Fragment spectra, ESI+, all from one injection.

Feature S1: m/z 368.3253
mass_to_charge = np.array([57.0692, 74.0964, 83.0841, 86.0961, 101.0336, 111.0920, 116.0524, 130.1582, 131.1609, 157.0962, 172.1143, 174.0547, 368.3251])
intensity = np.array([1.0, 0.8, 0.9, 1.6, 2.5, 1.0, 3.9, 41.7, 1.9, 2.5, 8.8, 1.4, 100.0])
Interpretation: Small ions: 130.1582 C8H20N+, 101.0336 C3H5N2O2+. Formula candidates: C21H42N3O2+ (score 0.35, explains 67%). Retention 519 s.

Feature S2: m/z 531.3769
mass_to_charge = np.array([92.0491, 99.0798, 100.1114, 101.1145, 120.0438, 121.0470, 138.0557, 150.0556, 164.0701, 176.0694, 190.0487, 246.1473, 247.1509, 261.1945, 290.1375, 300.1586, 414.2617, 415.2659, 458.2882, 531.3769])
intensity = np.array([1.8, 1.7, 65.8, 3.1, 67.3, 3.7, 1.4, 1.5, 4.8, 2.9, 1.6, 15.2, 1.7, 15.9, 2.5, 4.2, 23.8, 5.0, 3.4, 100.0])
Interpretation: Ion C31H51N2O5+, likely [M+H]+ of C31H50N2O5; structure open. Class: Benzene and substituted derivatives. Estimated probability 0.82. Retention 519 s.

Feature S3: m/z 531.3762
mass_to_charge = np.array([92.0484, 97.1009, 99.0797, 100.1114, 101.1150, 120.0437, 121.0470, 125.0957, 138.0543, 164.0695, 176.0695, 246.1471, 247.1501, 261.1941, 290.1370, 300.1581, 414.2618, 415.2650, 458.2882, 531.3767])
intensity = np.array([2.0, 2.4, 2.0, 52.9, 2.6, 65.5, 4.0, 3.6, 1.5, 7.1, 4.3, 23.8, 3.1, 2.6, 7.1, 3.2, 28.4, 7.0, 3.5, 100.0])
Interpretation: Peaks explained: 414.2618 C25H36NO4+, 246.1471 C15H20NO2+, 100.1114 C6H14N+. Ion C31H51N2O5+, likely [M+H]+ of C31H50N2O5; structure open. Class: Benzene and substituted derivatives. Estimated probability 0.82. Retention 520 s.

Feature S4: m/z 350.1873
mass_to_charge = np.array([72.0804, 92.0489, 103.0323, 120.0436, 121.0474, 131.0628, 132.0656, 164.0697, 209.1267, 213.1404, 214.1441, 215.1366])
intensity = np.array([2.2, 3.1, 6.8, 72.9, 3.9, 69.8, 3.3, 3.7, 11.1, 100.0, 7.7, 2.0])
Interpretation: Formula candidates: C18H28N3O2S+ (score 0.36, explains 87%). Retention 520 s.

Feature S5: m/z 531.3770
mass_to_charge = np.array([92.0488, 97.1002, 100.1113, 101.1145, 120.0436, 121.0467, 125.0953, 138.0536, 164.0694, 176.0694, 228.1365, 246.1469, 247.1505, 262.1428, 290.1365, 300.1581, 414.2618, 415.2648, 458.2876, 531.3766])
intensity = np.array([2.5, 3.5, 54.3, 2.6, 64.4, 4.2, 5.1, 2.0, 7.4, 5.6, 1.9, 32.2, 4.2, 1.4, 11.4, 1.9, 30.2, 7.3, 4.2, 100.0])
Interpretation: Fragments: 414.2618 C25H36NO4+, 290.1365 C16H20NO4+, 246.1469 C15H20NO2+, 100.1113 C6H14N+. Ion C31H51N2O5+, likely [M+H]+ of C31H50N2O5; structure open. Class: Benzene and substituted derivatives. Estimated probability 0.82. Retention 521 s.

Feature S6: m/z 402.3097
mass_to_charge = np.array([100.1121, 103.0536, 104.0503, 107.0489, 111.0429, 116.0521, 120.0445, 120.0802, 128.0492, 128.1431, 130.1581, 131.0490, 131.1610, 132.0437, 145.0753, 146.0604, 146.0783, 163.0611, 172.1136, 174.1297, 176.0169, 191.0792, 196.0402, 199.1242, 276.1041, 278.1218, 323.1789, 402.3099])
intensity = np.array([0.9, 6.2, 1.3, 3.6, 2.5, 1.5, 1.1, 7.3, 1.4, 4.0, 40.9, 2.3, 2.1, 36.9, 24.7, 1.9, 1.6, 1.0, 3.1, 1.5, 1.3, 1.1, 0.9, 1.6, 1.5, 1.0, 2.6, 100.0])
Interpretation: Tentative composition C24H40N3O2+. A better scan would help confirm this. Estimated probability 0.75. Retention 521 s.

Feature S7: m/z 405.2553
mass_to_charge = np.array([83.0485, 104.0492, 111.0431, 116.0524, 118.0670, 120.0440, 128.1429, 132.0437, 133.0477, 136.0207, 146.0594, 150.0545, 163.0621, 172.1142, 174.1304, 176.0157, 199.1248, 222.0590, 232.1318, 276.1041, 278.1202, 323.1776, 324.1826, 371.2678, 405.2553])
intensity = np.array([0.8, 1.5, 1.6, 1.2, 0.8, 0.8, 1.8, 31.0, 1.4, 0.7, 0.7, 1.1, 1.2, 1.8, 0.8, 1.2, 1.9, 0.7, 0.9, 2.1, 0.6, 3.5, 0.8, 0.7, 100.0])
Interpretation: Peaks explained: 323.1776 C17H27N2O2S+, 276.1041 C15H18NO2S+, 199.1248 C10H19N2S+, 172.1142 C9H18NS+, 132.0437 C8H6NO+, 128.1429 C8H18N+. Tentative composition C23H37N2O2S+. Estimated probability 0.59. Retention 522 s.

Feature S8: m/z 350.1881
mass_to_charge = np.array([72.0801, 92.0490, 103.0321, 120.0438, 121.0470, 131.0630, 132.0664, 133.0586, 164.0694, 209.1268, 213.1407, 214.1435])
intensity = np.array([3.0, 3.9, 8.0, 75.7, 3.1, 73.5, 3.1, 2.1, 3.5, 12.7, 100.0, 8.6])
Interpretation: Formula candidates: C18H28N3O2S+ (score 0.32, explains 91%). Retention 522 s.

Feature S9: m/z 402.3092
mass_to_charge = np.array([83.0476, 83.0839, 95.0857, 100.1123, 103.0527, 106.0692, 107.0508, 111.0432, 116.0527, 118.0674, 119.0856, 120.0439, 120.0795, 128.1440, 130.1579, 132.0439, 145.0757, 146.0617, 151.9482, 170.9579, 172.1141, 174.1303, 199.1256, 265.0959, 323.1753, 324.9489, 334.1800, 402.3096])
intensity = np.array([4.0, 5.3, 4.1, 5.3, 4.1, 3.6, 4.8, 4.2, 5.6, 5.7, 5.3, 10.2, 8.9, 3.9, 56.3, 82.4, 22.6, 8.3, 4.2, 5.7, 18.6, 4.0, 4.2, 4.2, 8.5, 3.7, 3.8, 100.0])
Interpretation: Tentative composition C24H40N3O2+. A better scan would help confirm this. Estimated probability 0.75. Retention 522 s.

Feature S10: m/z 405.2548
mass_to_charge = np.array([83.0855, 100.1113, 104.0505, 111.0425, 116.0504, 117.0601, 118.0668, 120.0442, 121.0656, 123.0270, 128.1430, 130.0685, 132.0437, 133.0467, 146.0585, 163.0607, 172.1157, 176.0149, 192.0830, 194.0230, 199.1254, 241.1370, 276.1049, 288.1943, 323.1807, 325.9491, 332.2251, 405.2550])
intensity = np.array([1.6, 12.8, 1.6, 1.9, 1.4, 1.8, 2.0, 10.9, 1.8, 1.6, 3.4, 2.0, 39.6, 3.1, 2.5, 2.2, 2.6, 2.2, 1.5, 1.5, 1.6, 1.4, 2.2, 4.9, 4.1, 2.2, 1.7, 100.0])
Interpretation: Assigned ions: 323.1807 C22H27S+, 288.1943 C18H26NO2+, 132.0437 C8H6NO+, 100.1113 C6H14N+. Tentative composition C23H37N2O2S+. Estimated probability 0.59. Retention 523 s.

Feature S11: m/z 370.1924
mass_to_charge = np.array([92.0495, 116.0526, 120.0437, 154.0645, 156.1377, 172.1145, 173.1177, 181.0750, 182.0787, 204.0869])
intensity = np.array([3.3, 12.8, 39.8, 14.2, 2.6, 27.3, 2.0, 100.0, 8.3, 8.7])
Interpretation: Formula candidates: C21H28N3OS+ (score 0.75, explains 84%). The first would be C21H27N3OS as [M+H]+. If C21H28N3OS+: peaks explained: 181.0750 C12H9N2+, 172.1145 C9H18NS+. Retention 523 s.

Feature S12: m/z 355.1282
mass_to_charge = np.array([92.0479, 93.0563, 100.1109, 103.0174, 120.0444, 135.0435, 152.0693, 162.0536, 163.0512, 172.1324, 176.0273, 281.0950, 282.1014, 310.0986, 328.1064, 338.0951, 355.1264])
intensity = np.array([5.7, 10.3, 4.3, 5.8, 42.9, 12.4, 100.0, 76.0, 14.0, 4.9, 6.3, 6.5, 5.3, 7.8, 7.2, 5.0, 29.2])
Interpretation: Assigned ions: 162.0536 C9H8NO2+, 152.0693 C8H10NO2+. Ion C19H19N2O5+, likely [M+H]+ of C19H18N2O5; structure open. Estimated probability 0.89. Retention 524 s.
Possible structures for C19H18N2O5 [M+H]+ (probability): COC(=O)c1ccc(NC(=O)CCc2ccc3c(c2)NC(=O)CO3)cc1 0.18; COC(=O)c1ccc(N=CN(C(C)=O)c2ccc(C(=O)OC)cc2)cc1 0.07; none of these 0.75

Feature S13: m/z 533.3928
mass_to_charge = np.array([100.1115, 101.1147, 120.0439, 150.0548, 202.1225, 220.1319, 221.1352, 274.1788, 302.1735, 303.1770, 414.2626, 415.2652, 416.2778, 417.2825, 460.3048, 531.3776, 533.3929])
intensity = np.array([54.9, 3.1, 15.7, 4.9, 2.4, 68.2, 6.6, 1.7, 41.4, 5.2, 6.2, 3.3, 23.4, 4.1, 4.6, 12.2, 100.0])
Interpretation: Ion C31H53N2O5+, likely [M+H]+ of C31H52N2O5; structure open. A better scan would help confirm this. Estimated probability 0.86. Retention 524 s.

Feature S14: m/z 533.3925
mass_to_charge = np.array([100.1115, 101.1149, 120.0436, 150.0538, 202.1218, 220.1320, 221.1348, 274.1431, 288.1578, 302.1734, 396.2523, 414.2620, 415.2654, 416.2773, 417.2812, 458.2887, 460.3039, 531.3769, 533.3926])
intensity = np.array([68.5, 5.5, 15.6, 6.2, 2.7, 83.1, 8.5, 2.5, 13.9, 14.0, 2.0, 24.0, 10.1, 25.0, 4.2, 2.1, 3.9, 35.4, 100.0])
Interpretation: Ion C31H53N2O5+, likely [M+H]+ of C31H52N2O5; structure open. A better scan would help confirm this. Estimated probability 0.84. Retention 525 s.

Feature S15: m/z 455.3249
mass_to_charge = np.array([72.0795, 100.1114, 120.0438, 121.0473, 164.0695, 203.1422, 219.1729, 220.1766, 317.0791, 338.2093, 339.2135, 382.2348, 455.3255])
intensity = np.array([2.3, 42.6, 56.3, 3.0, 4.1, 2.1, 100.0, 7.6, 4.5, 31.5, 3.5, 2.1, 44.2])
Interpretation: Fragment formulas: 219.1729 C15H23O+, 100.1114 C6H14N+. Tentative composition C28H43N2O3+. Estimated probability 0.51. Retention 526 s.

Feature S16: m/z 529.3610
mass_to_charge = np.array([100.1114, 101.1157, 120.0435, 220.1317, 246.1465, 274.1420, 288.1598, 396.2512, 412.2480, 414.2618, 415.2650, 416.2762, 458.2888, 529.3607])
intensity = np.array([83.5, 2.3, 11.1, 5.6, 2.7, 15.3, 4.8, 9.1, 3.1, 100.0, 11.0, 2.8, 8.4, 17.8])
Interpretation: Peaks explained: 458.2888 C27H40NO5+, 414.2618 C25H36NO4+, 396.2512 C25H34NO3+, 274.1420 C16H20NO3+, 220.1317 C13H18NO2+, 100.1114 C6H14N+. Tentative composition C31H49N2O5+. Estimated probability 0.65. Retention 526 s.

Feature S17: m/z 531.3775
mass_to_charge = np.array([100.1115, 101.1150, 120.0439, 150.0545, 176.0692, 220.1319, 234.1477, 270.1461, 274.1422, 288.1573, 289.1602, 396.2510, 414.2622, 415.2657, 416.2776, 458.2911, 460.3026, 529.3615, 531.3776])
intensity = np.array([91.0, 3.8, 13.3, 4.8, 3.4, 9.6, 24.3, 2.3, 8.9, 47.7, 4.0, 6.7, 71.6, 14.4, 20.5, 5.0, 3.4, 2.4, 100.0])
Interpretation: Ion C31H51N2O5+, likely [M+H]+ of C31H50N2O5; structure open. Class: Benzene and substituted derivatives. A better scan would help confirm this. Estimated probability 0.73. Retention 527 s.

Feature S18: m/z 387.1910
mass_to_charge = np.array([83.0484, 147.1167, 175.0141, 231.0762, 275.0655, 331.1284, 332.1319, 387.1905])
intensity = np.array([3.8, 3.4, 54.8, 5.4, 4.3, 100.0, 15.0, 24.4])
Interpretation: Neutral losses: C4H8 to 331.1284. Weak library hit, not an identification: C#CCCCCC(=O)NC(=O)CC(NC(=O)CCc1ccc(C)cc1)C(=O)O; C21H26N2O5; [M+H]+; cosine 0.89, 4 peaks. Retention 528 s.

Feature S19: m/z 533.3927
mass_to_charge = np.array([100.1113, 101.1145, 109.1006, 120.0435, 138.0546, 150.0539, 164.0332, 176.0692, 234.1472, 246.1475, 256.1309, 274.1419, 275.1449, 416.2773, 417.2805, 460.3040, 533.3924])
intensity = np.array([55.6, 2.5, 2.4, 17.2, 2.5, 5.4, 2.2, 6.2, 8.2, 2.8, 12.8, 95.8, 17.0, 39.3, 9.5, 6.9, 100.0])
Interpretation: Ion C31H53N2O5+, likely [M+H]+ of C31H52N2O5; structure open. A better scan would help confirm this. Estimated probability 0.88. Retention 529 s.

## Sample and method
Mass spectrometer: ESI-qQTOF Impact II
Medium: A1 medium
Run type: medium control
Dataset: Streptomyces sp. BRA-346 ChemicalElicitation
